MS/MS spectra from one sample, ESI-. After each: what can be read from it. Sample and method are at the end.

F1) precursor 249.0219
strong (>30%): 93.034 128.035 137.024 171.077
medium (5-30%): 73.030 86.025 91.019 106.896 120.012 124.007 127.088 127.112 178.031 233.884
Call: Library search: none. Formula: undetermined. Small ions: 93.034 C6H5O-. Often a marker: 93.034 (phenolate); isomers are possible. The spectrum may be mixed. RT = 8.8 min CE 40.

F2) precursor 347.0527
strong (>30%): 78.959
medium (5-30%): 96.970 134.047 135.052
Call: Reads as inorganic or metal-containing ion. The spectrum may be mixed. RT = 8.7 min CE 40.

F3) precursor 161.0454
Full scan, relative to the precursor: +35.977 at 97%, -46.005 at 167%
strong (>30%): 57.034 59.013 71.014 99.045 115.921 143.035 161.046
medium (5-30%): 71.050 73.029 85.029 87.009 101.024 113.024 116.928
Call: The ion is C6H9O5-. RT = 8.8 min CE 40.
Assigned peaks: 57.034 C3H5O- loss of C3H4O4 | 59.013 C2H3O2- loss of C4H6O3 | 71.014 C3H3O2- loss of C3H6O3 | 71.050 C4H7O- loss of C2H2O4 | 73.029 C3H5O2- loss of C3H4O3 | 85.029 C4H5O2- loss of C2H4O3 | 87.009 C3H3O3- loss of C3H6O2 | 99.045 C5H7O2- loss of CH2O3 | 101.024 C4H5O3- loss of C2H4O2 | 113.024 C5H5O3- loss of CH4O2 | 143.035 C6H7O4- loss of H2O | 161.046 C6H9O5- (precursor)

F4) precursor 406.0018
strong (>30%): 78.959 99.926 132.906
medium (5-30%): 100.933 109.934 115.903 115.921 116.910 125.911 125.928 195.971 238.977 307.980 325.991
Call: Reads as inorganic or metal-containing ion. RT = 8.9 min CE 40.

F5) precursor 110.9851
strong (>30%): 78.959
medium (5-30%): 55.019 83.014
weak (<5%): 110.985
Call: Likely Methyl dihydrogen phosphate, COP(=O)(O)O (CH5O4P, [M-H]-). The spectrum may be mixed. RT = 8.7 min CE 40.
Assigned peaks: 78.959 O3P- metaphosphate | 110.985 CH4O4P- (precursor)
Candidates for CH5O4P [M-H]-, with the chance of each: Methyl dihydrogen phosphate, COP(=O)(O)O (0.74) | something else (0.26)

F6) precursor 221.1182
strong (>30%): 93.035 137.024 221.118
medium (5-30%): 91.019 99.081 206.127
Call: Tentatively Hexyl salicylate, CCCCCCOC(=O)c1ccccc1O or a related isomer (C13H18O3, [M-H]-). RT = 8.9 min CE 40.
Assigned peaks: 93.035 C6H5O- loss of C7H12O2 | 99.081 C6H11O- loss of C7H6O2 | 137.024 C7H5O3- loss of C6H12 | 221.118 C13H17O3- (precursor)
Candidates for C13H18O3 [M-H]-, with the chance of each: Hexyl salicylate, CCCCCCOC(=O)c1ccccc1O (0.39) | something else (0.61)

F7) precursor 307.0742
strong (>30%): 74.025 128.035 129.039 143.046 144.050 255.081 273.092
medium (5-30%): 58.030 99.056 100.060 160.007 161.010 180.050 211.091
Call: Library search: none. Formula: undetermined. Small ions: 143.046 C5H7N2O3-, 128.035 C5H6NO3-, 99.056 C4H7N2O-, 74.025 C2H4NO2-, 58.030 C2H4NO-. Often a marker: 74.025 (glycinate); isomers are possible. The spectrum may be mixed. RT = 8.9 min CE 40.

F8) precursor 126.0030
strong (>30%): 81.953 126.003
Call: Reads as inorganic or metal-containing ion. RT = 8.7 min CE 40.

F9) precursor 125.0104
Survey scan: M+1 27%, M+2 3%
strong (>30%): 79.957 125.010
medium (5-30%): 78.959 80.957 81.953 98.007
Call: [M-H]- of C2H7NO3S: Taurine, NCCS(=O)(=O)O. What was isolated is the M+1 isotope of that ion. RT = 8.7 min CE 40.

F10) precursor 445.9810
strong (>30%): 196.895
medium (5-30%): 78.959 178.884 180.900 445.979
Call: Reads as inorganic or metal-containing ion. RT = 8.7 min CE 40.

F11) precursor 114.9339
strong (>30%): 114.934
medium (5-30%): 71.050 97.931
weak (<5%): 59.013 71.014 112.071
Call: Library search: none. Formula: undetermined. The spectrum may be mixed. RT = 8.7 min CE 40.

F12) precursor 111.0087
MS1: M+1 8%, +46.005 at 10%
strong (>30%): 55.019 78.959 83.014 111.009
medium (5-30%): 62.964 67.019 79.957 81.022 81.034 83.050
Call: Likely formula C5H4O3 ([M-H]-, ion C5H3O3-). This scan alone may not settle the call. RT = 8.7 min CE 40.
Assigned peaks: 55.019 C3H3O- loss of C2O2 | 67.019 C4H3O- loss of CO2 | 83.014 C4H3O2- loss of CO | 111.009 C5H3O3- (precursor)
Candidates for C5H4O3 [M-H]-, with the chance of each: 2-hydroxyfuran-3-carbaldehyde, O=Cc1ccoc1O (0.11) | 4-hydroxyfuran-2-carbaldehyde, O=Cc1cc(O)co1 (0.10) | 3-hydroxy-2H-pyran-2-one, O=c1occcc1O (0.08) | 3-hydroxyfuran-2-carbaldehyde, O=Cc1occc1O (0.06) | 5-hydroxycyclopent-3-ene-1,2-dione, O=C1C=CC(O)C1=O (in silico) (0.04) | something else (0.61)

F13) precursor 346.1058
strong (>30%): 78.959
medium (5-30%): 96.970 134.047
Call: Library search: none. Tentative formulas, best first: C14H21NO7P- (score 0.91, explains 80%). Top candidate: [M-H]- of C14H22NO7P. Under C14H21NO7P-: main product ions: 96.970 H2O4P-, 78.959 O3P-. The spectrum may be mixed. RT = 8.8 min CE 40.

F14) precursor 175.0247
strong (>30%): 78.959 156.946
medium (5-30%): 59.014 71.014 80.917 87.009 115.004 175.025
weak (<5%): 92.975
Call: The ion is C6H7O6-. Some main peaks are unassigned, so the spectrum may be mixed. The spectrum may be mixed. RT = 8.8 min CE 40.

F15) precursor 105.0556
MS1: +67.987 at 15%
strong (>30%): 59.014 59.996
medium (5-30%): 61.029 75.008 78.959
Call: The ion is C4H9O3-. Some main peaks are unassigned, so the spectrum may be mixed. RT = 8.8 min CE 40.

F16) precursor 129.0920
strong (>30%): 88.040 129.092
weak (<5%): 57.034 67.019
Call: Likely formula C7H14O2 ([M-H]-, ion C7H13O2-). Some main peaks are unassigned, so the spectrum may be mixed. The spectrum may be mixed. RT = 8.9 min CE 40.

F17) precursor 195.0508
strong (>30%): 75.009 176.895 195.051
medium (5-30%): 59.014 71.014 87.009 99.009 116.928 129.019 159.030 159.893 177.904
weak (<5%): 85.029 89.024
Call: The ion is C6H11O7-. Another ion of the same compound would help confirm this. RT = 8.8 min CE 40.

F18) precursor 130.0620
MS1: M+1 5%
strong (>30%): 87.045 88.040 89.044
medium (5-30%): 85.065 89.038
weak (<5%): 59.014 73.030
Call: Likely formula C4H9N3O2 ([M-H]-, ion C4H8N3O2-). Some main peaks are unassigned, so the spectrum may be mixed. RT = 8.7 min CE 40.

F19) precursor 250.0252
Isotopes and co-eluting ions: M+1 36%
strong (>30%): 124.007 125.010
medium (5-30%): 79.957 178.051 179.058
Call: Ion formula probably C4H13N2O6S2-. What was isolated is the M+1 isotope of that ion. RT = 8.7 min CE 40.

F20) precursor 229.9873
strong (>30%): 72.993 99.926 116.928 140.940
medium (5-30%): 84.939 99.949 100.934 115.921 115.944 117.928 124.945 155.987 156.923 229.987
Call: Reads as inorganic or metal-containing ion. RT = 8.9 min CE 40.

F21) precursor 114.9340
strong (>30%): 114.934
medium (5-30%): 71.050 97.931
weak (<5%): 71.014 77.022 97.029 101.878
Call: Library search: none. Formula: undetermined. The spectrum may be mixed. RT = 8.9 min CE 40.

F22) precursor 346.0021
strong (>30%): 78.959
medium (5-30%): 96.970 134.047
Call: Reads as inorganic or metal-containing ion. The spectrum may be mixed. RT = 8.7 min CE 40.

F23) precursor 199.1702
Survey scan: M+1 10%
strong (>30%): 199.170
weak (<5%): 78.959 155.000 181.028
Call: The ion is C12H23O2-. RT = 8.7 min CE 40.

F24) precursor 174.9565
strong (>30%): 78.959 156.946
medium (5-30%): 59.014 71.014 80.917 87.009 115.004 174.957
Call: [M-H]- of CH6O6P2; best candidate, uncertain: Medronic acid, O=P(O)(O)CP(=O)(O)O. RT = 8.8 min CE 40.
Assigned peaks: 78.959 O3P- loss of CH5O3P | 156.946 CH3O5P2- loss of H2O | 174.957 CH5O6P2- (precursor)
Candidates for CH6O6P2 [M-H]-, with the chance of each: Medronic acid, O=P(O)(O)CP(=O)(O)O (0.70) | [hydroxy(hydroxymethyl)phosphoryl]phosphonic acid, O=P(O)(O)P(=O)(O)CO (0.04) | something else (0.26)

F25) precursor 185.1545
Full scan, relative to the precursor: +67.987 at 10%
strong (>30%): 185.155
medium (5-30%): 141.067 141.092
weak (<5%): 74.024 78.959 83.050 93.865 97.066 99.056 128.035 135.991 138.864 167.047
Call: Likely formula C11H22O2 ([M-H]-, ion C11H21O2-). RT = 8.9 min CE 40.

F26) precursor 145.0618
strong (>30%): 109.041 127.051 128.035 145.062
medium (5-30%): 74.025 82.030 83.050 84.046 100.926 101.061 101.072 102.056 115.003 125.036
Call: The ion is C5H9N2O3-. This scan alone may not settle the call. RT = 8.8 min CE 40.
Assigned peaks: 74.025 C2H4NO2- loss of C3H5NO | 82.030 C4H4NO- loss of CH5NO2 | 84.046 C4H6NO- loss of CH3NO2 | 101.072 C4H9N2O- loss of CO2 | 102.056 C4H8NO2- loss of HNCO | 109.041 C5H5N2O- loss of 2 H2O | 127.051 C5H7N2O2- loss of H2O | 128.035 C5H6NO3- loss of NH3 | 145.062 C5H9N2O3- (precursor)

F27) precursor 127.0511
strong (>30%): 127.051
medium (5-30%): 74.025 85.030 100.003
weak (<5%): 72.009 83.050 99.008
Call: Ion formula probably C5H7N2O2-. The spectrum may be mixed. RT = 8.8 min CE 40.
Assigned peaks: 72.009 C2H2NO2- loss of C3H5N | 74.025 C2H4NO2- loss of C3H3N | 85.030 C4H5O2- loss of CH2N2 | 127.051 C5H7N2O2- (precursor)
Candidates for C5H8N2O2 [M-H]-, with the chance of each: 4-Amino-4-cyanobutanoic acid, N#CC(N)CCC(=O)O (0.11) | something else (0.89)

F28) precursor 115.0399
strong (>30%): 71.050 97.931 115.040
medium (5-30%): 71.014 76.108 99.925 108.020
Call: Likely formula C5H8O3 ([M-H]-, ion C5H7O3-). The spectrum may be mixed. RT = 8.7 min CE 40.

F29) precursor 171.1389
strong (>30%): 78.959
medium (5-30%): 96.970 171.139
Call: Likely formula C10H20O2 ([M-H]-, ion C10H19O2-). Some main peaks are unassigned, so the spectrum may be mixed. The spectrum may be mixed. RT = 8.7 min CE 40.

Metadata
Acquired on: Thermo Q Exactive HF-X Orbitrap
Study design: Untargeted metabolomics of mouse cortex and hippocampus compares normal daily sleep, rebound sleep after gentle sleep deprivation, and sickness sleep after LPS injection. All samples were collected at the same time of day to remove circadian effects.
Run type: pooled QC
Method: data-dependent MS/MS, negative mode
Run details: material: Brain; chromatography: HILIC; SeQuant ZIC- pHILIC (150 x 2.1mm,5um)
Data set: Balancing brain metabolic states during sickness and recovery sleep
